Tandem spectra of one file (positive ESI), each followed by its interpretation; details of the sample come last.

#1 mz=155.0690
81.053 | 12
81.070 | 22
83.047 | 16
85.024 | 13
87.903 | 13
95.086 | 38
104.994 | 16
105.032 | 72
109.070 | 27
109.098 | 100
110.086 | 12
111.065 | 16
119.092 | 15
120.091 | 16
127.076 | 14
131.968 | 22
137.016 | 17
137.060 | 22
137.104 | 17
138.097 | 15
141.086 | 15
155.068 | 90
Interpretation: Best ion formula, uncertain: C8H11O3+. Much of the strong signal is not assigned to this ion. It comes off at 1.8 min.

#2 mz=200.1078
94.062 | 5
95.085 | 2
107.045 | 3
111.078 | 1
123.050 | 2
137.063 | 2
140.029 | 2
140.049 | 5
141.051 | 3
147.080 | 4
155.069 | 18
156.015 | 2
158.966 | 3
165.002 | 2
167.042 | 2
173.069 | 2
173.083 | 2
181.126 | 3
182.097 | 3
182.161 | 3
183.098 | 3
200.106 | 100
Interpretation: Best ion formula, uncertain: C13H14NO+. This spectrum alone may not be enough to confirm it. It comes off at 1.7 min.

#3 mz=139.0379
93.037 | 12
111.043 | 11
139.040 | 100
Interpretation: Ion formula C7H7O3+; adduct and structure open. A better scan would help confirm this. It comes off at 1.4 min.

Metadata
Source: Homo sapiens
Mass spectrometer: maXis
Extract: 80% methanol
Clinical group: deceased
Material: skin swab
Treatment: decomposition of donor body outdoors
Method: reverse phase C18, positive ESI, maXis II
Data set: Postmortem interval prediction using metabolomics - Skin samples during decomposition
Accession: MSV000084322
